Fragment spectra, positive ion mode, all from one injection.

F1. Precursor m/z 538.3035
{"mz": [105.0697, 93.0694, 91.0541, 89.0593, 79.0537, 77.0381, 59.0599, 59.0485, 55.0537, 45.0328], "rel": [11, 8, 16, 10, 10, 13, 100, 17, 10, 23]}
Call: Low-mass fragments fit 105.0697 C8H9+, 91.0541 C7H7+, 89.0593 C4H9O2+. Possible markers: 91.0541 (benzyl or tropylium). No formula scored well. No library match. Retention 7.8 min.

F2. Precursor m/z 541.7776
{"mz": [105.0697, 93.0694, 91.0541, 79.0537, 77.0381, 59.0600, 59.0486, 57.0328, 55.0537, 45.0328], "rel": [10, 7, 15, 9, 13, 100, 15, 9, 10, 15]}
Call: Low-mass fragments fit 105.0697 C8H9+, 91.0541 C7H7+, 59.0600 C2H7N2+. No formula scored well. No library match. Retention 7.8 min.

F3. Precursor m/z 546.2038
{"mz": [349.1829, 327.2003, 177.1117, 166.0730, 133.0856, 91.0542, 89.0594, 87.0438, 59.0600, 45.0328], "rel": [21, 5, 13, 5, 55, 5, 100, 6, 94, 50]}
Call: Low-mass fragments fit 91.0542 C7H7+, 89.0594 C4H9O2+, 87.0438 C4H7O2+, 59.0600 C2H7N2+. Possible markers: 89.0594 (polyethylene glycol unit). No formula scored well. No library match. Retention 7.7 min.

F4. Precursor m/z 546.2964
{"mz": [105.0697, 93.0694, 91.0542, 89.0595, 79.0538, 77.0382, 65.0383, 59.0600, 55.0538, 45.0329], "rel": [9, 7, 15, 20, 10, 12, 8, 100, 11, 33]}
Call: Low-mass fragments fit 105.0697 C8H9+, 91.0542 C7H7+, 89.0595 C4H9O2+, 79.0538 C6H7+, 77.0382 C6H5+, 65.0383 C5H5+, 59.0600 C2H7N2+. Possible markers: 91.0542 (benzyl or tropylium), 89.0595 (polyethylene glycol unit). No formula scored well. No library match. Retention 7.6 min.

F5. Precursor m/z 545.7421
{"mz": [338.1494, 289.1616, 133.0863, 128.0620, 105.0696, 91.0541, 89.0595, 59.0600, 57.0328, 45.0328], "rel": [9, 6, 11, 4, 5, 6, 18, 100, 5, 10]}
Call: Low-mass fragments fit 91.0541 C7H7+, 89.0595 C4H9O2+, 59.0600 C2H7N2+. Possible markers: 89.0595 (polyethylene glycol unit). No formula scored well. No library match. Retention 7.7 min.

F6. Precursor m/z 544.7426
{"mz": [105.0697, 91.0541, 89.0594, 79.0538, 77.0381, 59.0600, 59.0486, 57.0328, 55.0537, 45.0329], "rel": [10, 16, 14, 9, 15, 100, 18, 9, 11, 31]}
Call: Low-mass fragments fit 105.0697 C8H9+, 91.0541 C7H7+, 89.0594 C4H9O2+, 59.0600 C2H7N2+. Possible markers: 91.0541 (benzyl or tropylium). No formula scored well. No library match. Retention 7.8 min.

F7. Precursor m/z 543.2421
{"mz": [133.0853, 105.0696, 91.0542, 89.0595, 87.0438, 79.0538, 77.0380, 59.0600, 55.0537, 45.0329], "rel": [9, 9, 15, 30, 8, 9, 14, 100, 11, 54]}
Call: Low-mass fragments fit 105.0696 C8H9+, 91.0542 C7H7+, 89.0595 C4H9O2+, 87.0438 C4H7O2+, 79.0538 C6H7+, 59.0600 C2H7N2+. Possible markers: 89.0595 (polyethylene glycol unit). No formula scored well. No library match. Retention 7.6 min.

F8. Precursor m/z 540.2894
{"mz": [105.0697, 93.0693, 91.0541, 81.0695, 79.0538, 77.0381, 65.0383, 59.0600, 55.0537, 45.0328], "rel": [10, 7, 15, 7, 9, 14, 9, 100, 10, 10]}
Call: Low-mass fragments fit 105.0697 C8H9+, 91.0541 C7H7+, 81.0695 C6H9+, 65.0383 C5H5+, 59.0600 C2H7N2+. Possible markers: 91.0541 (benzyl or tropylium). No formula scored well. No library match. Retention 7.6 min.

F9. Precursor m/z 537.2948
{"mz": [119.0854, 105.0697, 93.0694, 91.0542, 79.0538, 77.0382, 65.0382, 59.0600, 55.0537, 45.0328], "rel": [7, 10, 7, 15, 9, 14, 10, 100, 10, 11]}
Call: Low-mass fragments fit 119.0854 C9H11+, 105.0697 C8H9+, 91.0542 C7H7+, 79.0538 C6H7+, 77.0382 C6H5+, 65.0382 C5H5+, 59.0600 C2H7N2+. Formula candidates: C31H41N2O6+ (score 0.18, explains 70%). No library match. Retention 7.6 min.

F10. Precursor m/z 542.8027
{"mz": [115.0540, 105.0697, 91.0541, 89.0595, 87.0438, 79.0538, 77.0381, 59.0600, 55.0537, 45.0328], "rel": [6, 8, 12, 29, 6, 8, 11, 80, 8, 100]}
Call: Low-mass fragments fit 115.0540 C9H7+, 105.0697 C8H9+, 91.0541 C7H7+, 89.0595 C4H9O2+, 87.0438 C4H7O2+, 59.0600 C2H7N2+. Possible markers: 89.0595 (polyethylene glycol unit). No formula scored well. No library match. Retention 7.6 min.

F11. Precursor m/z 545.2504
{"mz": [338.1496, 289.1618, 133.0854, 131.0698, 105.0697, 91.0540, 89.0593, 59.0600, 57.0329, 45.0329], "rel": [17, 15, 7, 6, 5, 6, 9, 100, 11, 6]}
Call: Low-mass fragments fit 91.0540 C7H7+, 89.0593 C4H9O2+, 59.0600 C2H7N2+. No formula scored well. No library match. Retention 7.7 min.

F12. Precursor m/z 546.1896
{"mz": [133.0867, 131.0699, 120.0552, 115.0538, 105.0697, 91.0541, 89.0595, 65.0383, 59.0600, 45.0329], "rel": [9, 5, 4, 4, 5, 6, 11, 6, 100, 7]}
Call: Formula candidates: C27H25FN7O5+ (score 0.50, explains 78%); C24H26F2N7O6+ (score 0.50, explains 78%). If right, neutral C27H24FN7O5, [M+H]+. If C27H25FN7O5+: main product ions: 131.0699 C6H11O3+, 120.0552 C6H6N3+, 115.0538 C9H7+, 105.0697 C8H9+, 91.0541 C7H7+, 65.0383 C5H5+, 59.0600 C2H7N2+, 45.0329 C2H5O+. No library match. Retention 7.6 min.

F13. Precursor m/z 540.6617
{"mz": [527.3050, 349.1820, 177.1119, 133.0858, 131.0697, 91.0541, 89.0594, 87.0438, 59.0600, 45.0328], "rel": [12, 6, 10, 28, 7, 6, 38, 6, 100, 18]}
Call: Low-mass fragments fit 91.0541 C7H7+, 89.0594 C4H9O2+, 87.0438 C4H7O2+, 59.0600 C2H7N2+. Possible markers: 89.0594 (polyethylene glycol unit). No formula scored well. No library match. Retention 7.6 min.

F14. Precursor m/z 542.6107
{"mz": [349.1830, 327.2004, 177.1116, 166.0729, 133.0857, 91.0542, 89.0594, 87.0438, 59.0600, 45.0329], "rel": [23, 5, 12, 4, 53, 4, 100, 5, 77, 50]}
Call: Low-mass fragments fit 89.0594 C4H9O2+, 59.0600 C2H7N2+. Possible markers: 89.0594 (polyethylene glycol unit). No formula scored well. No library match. Retention 7.7 min.

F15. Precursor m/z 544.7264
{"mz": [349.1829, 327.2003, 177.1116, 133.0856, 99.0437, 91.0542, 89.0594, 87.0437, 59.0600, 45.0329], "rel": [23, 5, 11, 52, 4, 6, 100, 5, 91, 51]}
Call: Low-mass fragments fit 91.0542 C7H7+, 89.0594 C4H9O2+, 59.0600 C2H7N2+. Possible markers: 89.0594 (polyethylene glycol unit). No formula scored well. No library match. Retention 7.7 min.

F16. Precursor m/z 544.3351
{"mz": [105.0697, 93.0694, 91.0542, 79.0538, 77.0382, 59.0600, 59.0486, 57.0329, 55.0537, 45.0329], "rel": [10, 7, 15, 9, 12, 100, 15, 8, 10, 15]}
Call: Low-mass fragments fit 105.0697 C8H9+, 91.0542 C7H7+, 77.0382 C6H5+, 59.0600 C2H7N2+. Possible markers: 91.0542 (benzyl or tropylium). No formula scored well. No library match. Retention 7.8 min.

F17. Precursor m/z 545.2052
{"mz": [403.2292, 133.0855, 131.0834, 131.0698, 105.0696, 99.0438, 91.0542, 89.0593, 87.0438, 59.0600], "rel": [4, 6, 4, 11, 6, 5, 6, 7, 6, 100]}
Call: Low-mass fragments fit 105.0696 C8H9+, 91.0542 C7H7+, 89.0593 C4H9O2+, 87.0438 C4H7O2+, 59.0600 C2H7N2+. No formula scored well. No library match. Retention 7.8 min.

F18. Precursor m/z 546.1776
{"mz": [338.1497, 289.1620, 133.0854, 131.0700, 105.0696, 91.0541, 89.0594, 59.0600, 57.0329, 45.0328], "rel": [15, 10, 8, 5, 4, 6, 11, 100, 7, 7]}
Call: Low-mass fragments fit 91.0541 C7H7+, 89.0594 C4H9O2+, 59.0600 C2H7N2+. No formula scored well. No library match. Retention 7.7 min.

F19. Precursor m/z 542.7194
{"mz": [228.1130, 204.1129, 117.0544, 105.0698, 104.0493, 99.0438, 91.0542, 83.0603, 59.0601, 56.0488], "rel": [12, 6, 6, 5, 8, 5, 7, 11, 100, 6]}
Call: Low-mass fragments fit 117.0544 C5H9O3+, 105.0698 C8H9+, 104.0493 C7H6N+, 91.0542 C7H7+, 83.0603 C4H7N2+, 59.0601 C2H7N2+. No formula scored well. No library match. Retention 7.5 min.

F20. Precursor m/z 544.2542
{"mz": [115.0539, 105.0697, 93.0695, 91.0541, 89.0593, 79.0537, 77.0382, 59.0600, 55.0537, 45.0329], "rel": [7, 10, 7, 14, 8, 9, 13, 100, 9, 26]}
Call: Low-mass fragments fit 115.0539 C9H7+, 105.0697 C8H9+, 91.0541 C7H7+, 89.0593 C4H9O2+, 59.0600 C2H7N2+. No formula scored well. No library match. Retention 7.7 min.

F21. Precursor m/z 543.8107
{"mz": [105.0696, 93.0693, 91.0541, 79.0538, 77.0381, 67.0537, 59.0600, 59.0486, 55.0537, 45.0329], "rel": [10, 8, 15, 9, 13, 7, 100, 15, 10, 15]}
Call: Low-mass fragments fit 105.0696 C8H9+, 91.0541 C7H7+, 59.0600 C2H7N2+. Possible markers: 91.0541 (benzyl or tropylium). No formula scored well. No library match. Retention 7.8 min.

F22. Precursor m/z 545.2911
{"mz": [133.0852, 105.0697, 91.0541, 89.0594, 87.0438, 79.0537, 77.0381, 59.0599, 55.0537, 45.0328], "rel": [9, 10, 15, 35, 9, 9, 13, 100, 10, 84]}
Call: Low-mass fragments fit 105.0697 C8H9+, 91.0541 C7H7+, 89.0594 C4H9O2+, 87.0438 C4H7O2+, 59.0599 C2H7N2+. Possible markers: 89.0594 (polyethylene glycol unit). No formula scored well. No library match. Retention 7.6 min.

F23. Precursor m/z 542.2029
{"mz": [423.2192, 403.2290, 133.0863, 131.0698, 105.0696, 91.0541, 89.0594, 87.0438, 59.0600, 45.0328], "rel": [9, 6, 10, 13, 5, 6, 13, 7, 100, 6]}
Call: Low-mass fragments fit 105.0696 C8H9+, 91.0541 C7H7+, 89.0594 C4H9O2+, 87.0438 C4H7O2+, 59.0600 C2H7N2+. No formula scored well. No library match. Retention 7.8 min.

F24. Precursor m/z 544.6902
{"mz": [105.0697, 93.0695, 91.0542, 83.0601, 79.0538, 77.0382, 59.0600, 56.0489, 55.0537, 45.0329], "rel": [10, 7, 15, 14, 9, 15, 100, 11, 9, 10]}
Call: Low-mass fragments fit 105.0697 C8H9+, 91.0542 C7H7+, 83.0601 C4H7N2+, 79.0538 C6H7+, 77.0382 C6H5+, 59.0600 C2H7N2+. No formula scored well. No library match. Retention 7.5 min.

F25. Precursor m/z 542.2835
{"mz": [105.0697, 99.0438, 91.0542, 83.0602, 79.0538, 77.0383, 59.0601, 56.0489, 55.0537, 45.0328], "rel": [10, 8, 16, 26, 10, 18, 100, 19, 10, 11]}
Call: Low-mass fragments fit 105.0697 C8H9+, 99.0438 C5H7O2+, 91.0542 C7H7+, 83.0602 C4H7N2+, 77.0383 C6H5+, 59.0601 C2H7N2+. Possible markers: 91.0542 (benzyl or tropylium). No formula scored well. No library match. Retention 7.5 min.

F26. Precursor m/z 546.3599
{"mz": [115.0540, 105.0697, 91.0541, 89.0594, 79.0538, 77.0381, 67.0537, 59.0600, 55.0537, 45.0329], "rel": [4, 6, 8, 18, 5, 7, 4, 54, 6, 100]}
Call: Low-mass fragments fit 105.0697 C8H9+, 91.0541 C7H7+, 89.0594 C4H9O2+, 79.0538 C6H7+, 59.0600 C2H7N2+. Possible markers: 89.0594 (polyethylene glycol unit). No formula scored well. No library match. Retention 7.7 min.

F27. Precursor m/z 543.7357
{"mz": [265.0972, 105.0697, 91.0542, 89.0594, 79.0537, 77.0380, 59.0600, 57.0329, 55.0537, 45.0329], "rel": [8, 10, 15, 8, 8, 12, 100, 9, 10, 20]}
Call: Low-mass fragments fit 105.0697 C8H9+, 91.0542 C7H7+, 89.0594 C4H9O2+, 59.0600 C2H7N2+. Possible markers: 91.0542 (benzyl or tropylium). No formula scored well. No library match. Retention 7.7 min.

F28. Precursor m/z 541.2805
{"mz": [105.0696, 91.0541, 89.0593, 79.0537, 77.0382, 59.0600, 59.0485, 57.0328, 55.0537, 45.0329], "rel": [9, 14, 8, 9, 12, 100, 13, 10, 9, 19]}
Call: Low-mass fragments fit 105.0696 C8H9+, 91.0541 C7H7+, 89.0593 C4H9O2+, 77.0382 C6H5+, 59.0600 C2H7N2+. No formula scored well. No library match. Retention 7.8 min.

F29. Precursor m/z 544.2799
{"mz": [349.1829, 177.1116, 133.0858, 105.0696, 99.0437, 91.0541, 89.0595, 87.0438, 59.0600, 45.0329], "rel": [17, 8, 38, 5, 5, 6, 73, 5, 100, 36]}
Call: Low-mass fragments fit 91.0541 C7H7+, 89.0595 C4H9O2+, 59.0600 C2H7N2+. Possible markers: 89.0595 (polyethylene glycol unit). No formula scored well. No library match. Retention 7.7 min.

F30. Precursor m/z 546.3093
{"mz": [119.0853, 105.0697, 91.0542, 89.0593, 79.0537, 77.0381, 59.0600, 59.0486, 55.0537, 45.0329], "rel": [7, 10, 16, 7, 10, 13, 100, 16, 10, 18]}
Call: Low-mass fragments fit 119.0853 C9H11+, 105.0697 C8H9+, 91.0542 C7H7+, 59.0600 C2H7N2+. Possible markers: 91.0542 (benzyl or tropylium). No formula scored well. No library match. Retention 7.8 min.

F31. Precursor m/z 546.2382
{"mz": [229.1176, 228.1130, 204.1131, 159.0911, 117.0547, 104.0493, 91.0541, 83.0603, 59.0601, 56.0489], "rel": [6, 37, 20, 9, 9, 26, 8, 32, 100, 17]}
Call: Low-mass fragments fit 117.0547 C5H9O3+, 104.0493 C7H6N+, 91.0541 C7H7+, 83.0603 C4H7N2+, 59.0601 C2H7N2+. No formula scored well. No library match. Retention 7.5 min.

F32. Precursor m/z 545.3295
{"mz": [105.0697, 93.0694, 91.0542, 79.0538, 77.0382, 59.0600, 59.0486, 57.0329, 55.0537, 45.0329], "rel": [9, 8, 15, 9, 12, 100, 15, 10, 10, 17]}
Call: Best ion formula, uncertain: C26H50NaO10+. The call may need more than this one scan. Much of the strong signal is not assigned to this ion. Retention 7.8 min.

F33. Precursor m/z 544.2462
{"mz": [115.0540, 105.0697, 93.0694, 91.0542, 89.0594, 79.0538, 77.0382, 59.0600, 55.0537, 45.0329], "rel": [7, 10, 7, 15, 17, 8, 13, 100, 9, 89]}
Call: Low-mass fragments fit 115.0540 C9H7+, 105.0697 C8H9+, 91.0542 C7H7+, 89.0594 C4H9O2+, 77.0382 C6H5+, 59.0600 C2H7N2+. Possible markers: 91.0542 (benzyl or tropylium), 89.0594 (polyethylene glycol unit). No formula scored well. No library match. Retention 7.7 min.

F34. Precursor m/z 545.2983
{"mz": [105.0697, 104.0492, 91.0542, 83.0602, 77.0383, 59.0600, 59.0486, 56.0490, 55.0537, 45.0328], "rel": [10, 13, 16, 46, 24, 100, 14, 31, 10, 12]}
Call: Low-mass fragments fit 105.0697 C8H9+, 104.0492 C7H6N+, 91.0542 C7H7+, 83.0602 C4H7N2+, 77.0383 C6H5+, 59.0600 C2H7N2+. Possible markers: 91.0542 (benzyl or tropylium). No formula scored well. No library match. Retention 7.5 min.

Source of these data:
Source given for the study: Water
Preparation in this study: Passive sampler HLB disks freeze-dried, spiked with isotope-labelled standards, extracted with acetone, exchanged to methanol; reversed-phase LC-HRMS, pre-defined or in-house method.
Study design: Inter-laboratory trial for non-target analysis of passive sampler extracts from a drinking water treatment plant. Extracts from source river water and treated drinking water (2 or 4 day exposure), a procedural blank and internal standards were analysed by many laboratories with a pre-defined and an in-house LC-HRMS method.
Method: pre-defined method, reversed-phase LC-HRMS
Material: river water passive sampler extract
